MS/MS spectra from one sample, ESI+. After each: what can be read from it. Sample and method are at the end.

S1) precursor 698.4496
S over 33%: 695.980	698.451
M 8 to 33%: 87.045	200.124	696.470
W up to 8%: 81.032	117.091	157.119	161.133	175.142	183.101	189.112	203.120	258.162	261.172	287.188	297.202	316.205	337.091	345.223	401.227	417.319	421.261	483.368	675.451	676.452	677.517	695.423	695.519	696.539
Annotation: Small ions: 161.133 C12H17+, 87.045 C4H7O2+. Eluted at 8.4 min.

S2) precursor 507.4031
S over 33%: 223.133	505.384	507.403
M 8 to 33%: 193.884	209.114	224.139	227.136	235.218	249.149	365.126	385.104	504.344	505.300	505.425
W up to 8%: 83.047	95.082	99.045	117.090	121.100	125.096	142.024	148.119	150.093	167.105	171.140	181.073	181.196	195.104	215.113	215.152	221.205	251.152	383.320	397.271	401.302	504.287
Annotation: Tentative composition C29H56NaO5+. A better scan would help confirm this. Eluted at 8.5 min.

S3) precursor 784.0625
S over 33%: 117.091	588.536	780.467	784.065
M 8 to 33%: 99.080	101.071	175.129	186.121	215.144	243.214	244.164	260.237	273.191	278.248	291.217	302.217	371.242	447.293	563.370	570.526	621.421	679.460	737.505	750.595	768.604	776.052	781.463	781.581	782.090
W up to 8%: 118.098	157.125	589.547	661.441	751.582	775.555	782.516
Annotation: Small ions: 117.091 C6H13O2+, 101.071 C4H9N2O+. Eluted at 8.5 min.

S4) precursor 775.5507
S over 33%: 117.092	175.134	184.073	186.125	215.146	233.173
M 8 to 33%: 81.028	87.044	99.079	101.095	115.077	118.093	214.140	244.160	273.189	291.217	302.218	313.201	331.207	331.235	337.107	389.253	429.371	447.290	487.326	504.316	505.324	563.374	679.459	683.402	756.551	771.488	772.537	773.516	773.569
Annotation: Small ions: 117.092 C6H13O2+, 87.044 C4H7O2+. Eluted at 8.5 min.

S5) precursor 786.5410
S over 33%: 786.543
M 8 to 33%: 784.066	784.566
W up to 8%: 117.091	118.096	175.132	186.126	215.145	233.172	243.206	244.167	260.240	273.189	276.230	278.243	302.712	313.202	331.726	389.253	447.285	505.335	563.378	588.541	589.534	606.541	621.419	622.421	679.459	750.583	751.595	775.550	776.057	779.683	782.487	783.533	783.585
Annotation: Tentative composition C46H77NO7P+. A better scan would help confirm this. Eluted at 8.5 min.

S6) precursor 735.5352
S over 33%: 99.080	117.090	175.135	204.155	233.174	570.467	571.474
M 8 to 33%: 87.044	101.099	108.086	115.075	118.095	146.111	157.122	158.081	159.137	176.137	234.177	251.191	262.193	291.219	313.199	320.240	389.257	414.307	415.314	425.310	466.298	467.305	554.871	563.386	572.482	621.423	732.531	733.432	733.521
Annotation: Small ions: 158.081 C7H12NO3+, 87.044 C4H7O2+. Eluted at 8.4 min.

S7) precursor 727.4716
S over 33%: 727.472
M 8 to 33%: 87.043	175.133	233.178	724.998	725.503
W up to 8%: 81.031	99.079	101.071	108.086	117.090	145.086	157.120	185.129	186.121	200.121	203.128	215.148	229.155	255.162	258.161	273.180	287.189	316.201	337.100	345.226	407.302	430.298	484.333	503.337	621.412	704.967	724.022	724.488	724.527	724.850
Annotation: Small ions: 145.086 C7H13O3+, 101.071 C4H9N2O+, 87.043 C4H7O2+. Eluted at 8.6 min.

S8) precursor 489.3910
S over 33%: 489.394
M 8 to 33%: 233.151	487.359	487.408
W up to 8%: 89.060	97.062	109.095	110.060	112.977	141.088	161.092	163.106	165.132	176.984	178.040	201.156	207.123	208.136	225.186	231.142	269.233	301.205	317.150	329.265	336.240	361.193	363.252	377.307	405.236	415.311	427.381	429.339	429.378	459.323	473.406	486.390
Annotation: Small ions: 161.092 C6H13N2O3+, 110.060 C6H8NO+, 89.060 C4H9O2+. Often a marker: 89.060 (polyethylene glycol unit); isomers are possible. Eluted at 8.6 min.

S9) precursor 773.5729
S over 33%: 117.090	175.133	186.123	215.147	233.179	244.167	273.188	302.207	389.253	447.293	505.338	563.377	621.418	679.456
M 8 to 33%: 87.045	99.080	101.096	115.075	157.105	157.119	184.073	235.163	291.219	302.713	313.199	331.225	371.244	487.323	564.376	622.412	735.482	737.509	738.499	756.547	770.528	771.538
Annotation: Precursor loses NH3 to 756.547. Small ions: 87.045 C4H7O2+. Eluted at 8.6 min.

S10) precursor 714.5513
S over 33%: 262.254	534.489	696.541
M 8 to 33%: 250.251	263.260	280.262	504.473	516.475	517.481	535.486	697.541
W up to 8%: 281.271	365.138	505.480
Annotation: A weak lead: HexCer 34:2;O3, C40H75NO9, [M+H]+. Eluted at 8.5 min.
Fragment ions: 696.541: C40H74NO8+ (H2O lost) | 535.486: C38H63O+ | 534.489: C34H64NO3+ | 517.481: C31H65O5+ | 516.475: C34H62NO2+ | 280.262: C18H34NO+ | 262.254: C18H32N+ | 250.251: C17H32N+

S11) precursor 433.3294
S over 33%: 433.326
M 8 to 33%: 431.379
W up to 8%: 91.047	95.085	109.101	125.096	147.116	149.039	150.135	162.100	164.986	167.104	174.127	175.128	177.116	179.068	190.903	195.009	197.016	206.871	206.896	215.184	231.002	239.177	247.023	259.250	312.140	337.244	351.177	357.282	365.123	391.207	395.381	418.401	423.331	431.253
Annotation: Small ions: 174.127 C12H16N+, 147.116 C11H15+, 109.101 C8H13+, 95.085 C7H11+. Eluted at 8.6 min.

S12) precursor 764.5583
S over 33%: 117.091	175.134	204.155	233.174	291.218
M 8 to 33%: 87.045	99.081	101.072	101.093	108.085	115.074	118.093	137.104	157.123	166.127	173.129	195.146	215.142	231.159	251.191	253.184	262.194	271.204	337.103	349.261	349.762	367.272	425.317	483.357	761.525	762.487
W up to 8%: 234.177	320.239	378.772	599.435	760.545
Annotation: A weak lead: PC 36:4, C44H80NO8P, [M+H-H2O]+. A better scan would help confirm this. Eluted at 8.6 min.
Fragment ions: 483.357: C28H52O4P+ | 425.317: C25H46O3P+ | 367.272: C21H37NO4+• | 349.261: C21H35NO3+• | 271.204: C19H27O+ | 233.174: C12H25O4+ | 231.159: C12H23O4+ | 215.142: C15H19O+ | 175.134: C9H19O3+ | 157.123: C9H17O2+ | 117.091: C6H13O2+ | 115.074: C6H11O2+ | 99.081: C6H11O+ | 87.045: C4H7O2+

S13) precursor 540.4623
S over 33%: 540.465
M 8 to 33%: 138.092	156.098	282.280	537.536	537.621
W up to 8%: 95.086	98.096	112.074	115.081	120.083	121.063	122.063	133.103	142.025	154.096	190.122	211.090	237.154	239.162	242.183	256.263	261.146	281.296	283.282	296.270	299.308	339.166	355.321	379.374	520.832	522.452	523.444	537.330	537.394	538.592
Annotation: Tentative composition C32H62NO5+. Eluted at 8.5 min.

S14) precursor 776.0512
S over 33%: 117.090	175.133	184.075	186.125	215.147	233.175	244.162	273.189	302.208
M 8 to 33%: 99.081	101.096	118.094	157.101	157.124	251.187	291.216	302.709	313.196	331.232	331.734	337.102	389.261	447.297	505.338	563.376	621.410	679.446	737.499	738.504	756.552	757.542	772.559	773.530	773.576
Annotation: Small ions: 157.101 C12H13+, 101.096 C6H13O+, 99.081 C6H11O+. Eluted at 8.5 min.

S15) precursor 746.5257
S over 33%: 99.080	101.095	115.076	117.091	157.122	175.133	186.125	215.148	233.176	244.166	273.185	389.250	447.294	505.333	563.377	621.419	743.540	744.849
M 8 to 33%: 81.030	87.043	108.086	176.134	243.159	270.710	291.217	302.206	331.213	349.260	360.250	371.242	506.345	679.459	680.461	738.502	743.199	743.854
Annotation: Small ions: 157.122 C9H17O2+, 115.076 C6H11O2+, 99.080 C6H11O+, 87.043 C4H7O2+. Eluted at 8.4 min.

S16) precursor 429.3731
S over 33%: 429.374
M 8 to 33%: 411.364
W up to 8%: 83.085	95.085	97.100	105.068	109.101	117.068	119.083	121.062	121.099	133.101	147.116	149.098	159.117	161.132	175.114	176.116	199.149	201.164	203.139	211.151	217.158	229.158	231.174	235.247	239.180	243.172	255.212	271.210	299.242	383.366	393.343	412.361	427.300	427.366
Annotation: Ion formula C29H49O2+; adduct and structure open. Eluted at 8.5 min.

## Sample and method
Species: Homo sapiens
Mass spectrometer: maXis
Preparation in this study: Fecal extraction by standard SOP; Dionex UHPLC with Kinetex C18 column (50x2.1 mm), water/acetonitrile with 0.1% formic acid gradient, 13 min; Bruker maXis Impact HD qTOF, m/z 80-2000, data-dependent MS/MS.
Material: feces
Data set: Danone fermentation study
Keywords: fecal, fermentation, fermented foods
Accession: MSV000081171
